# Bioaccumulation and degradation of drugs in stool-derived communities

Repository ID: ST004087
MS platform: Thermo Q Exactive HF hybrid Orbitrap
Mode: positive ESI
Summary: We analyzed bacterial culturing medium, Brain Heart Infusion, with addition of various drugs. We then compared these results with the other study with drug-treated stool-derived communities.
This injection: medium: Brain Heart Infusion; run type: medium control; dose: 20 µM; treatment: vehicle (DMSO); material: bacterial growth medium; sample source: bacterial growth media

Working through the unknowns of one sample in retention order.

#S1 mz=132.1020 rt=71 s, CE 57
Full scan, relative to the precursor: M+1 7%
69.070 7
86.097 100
C6H14NO2+; most likely C6H13NO2 as [M+H]+. No structure assigned. Likely class: Carboxylic acids and derivatives. (p = 0.86).
Ranked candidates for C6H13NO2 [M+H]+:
  Norleucine, CCCCC(N)C(=O)O, p=0.30
  Leucine, CC(C)CC(N)C(=O)O, p=0.13
  Isoleucine, CCC(C)C(N)C(=O)O, p=0.04
  something else, p=0.53
Peak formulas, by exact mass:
  86.097: C5H12N+ (CH2O2 lost)
  69.070: C5H9+ (CH5NO2 lost)

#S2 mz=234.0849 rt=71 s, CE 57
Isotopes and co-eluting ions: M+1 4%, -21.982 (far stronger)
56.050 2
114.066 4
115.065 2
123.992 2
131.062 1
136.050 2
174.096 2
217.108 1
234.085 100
Best ion formula, uncertain: C9H13N3NaO3+. This ion alone may not settle the call. (p = 0.87).
Peak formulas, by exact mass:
  234.085: C9H13N3NaO3+ precursor
  136.050: C6H6N3O+ (C3H7NaO2 lost)
  131.062: C8H7N2+
  114.066: C4H8N3O+
  56.050: C3H6N+

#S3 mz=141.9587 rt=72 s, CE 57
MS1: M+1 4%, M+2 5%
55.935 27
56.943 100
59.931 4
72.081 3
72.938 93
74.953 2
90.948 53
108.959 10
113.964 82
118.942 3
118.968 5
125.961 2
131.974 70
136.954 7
Reads as inorganic or metal-containing ion. (p = 0.80)
